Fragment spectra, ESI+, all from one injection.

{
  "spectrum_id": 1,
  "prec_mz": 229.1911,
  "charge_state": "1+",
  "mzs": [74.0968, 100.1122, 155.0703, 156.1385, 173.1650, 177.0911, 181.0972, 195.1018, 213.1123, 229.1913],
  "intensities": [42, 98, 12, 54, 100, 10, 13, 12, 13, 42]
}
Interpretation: Likely formula C12H24N2O2 ([M+H]+, ion C12H25N2O2+). Class: Carboxylic acids and derivatives. Confidence 0.82. tR 80 s.
Peaks: m/z 74.0968 C4H12N+; m/z 100.1122 C6H14N+; m/z 156.1385 C9H18NO+; m/z 173.1650 C9H21N2O+; m/z 229.1913 C12H25N2O2+ precursor
Ranked candidates for C12H24N2O2 [M+H]+: N-[6-(propanoylamino)hexyl]propanamide, CCC(=O)NCCCCCCNC(=O)CC (0.38); something else (0.62)

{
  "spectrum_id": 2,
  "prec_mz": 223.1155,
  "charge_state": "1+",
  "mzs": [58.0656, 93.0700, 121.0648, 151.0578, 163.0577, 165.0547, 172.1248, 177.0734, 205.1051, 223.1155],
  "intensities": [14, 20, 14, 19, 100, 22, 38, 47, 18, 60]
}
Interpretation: Likely formula C13H18OS ([M+H]+, ion C13H19OS+). Confidence 0.77. tR 230 s.
Peaks: m/z 93.0700 C7H9+; m/z 121.0648 C8H9O+; m/z 151.0578 C9H11S+; m/z 163.0577 C10H11S+; m/z 172.1248 C13H16+•; m/z 177.0734 C11H13S+; m/z 205.1051 C13H17S+; m/z 223.1155 C13H19OS+ precursor

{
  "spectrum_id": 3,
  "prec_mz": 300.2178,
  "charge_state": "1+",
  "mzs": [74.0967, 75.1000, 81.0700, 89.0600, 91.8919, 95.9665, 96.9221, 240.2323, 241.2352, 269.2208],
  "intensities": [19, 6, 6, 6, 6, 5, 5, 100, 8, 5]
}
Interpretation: Low-mass fragments fit 89.0600 C4H9O2+, 81.0700 C6H9+, 74.0967 C4H12N+. Ranked ion formulas (unconfirmed): C16H30NO4+, score 0.44. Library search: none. tR 244 s.

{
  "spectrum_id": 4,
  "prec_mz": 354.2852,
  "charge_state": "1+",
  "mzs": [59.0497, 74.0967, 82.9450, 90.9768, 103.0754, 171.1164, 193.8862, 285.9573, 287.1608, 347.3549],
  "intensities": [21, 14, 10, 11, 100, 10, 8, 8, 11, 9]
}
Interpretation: Likely formula C17H36O6 ([M+NH4]+, ion C17H40NO6+). This scan alone may not settle the call. Confidence 0.88. tR 285 s.
Peaks: m/z 59.0497 C3H7O+; m/z 103.0754 C5H11O2+; m/z 171.1164 C13H15+
Ranked candidates for C17H36O6 [M+NH4]+: CCCCOCCOCCOCOCCOCCOCCCC (0.38); something else (0.62)

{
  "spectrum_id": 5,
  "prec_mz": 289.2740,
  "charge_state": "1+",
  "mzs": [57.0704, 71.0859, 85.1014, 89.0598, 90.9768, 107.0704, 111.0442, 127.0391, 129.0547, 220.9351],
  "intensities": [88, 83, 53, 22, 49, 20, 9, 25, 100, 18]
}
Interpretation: Likely formula C17H36O3 ([M+H]+, ion C17H37O3+). Confidence 0.98. tR 358 s.
Peaks: m/z 57.0704 C4H9+; m/z 71.0859 C5H11+; m/z 85.1014 C6H13+; m/z 107.0704 C4H11O3+
Ranked candidates for C17H36O3 [M+H]+: 2-(2-tridecoxyethoxy)ethanol, CCCCCCCCCCCCCOCCOCCO (0.23); 2-[2-(11-methyldodecoxy)ethoxy]ethanol, CC(C)CCCCCCCCCCOCCOCCO (0.03); something else (0.74)

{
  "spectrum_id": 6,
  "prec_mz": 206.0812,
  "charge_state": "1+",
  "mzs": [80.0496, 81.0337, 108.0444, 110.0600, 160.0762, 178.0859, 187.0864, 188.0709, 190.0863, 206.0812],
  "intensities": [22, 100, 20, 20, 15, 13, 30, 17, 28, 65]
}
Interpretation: Likely formula C11H11NO3 ([M+H]+, ion C11H12NO3+). Confidence 0.71. tR 585 s.
Peaks: m/z 80.0496 C5H6N+; m/z 81.0337 C5H5O+; m/z 108.0444 C6H6NO+; m/z 110.0600 C6H8NO+; m/z 160.0762 C10H10NO+; m/z 178.0859 C10H12NO2+; m/z 188.0709 C11H10NO2+; m/z 206.0812 C11H12NO3+ precursor

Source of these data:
Organism: Homo sapiens
Mass spectrometer: Q Exactive
Run details: material: human milk
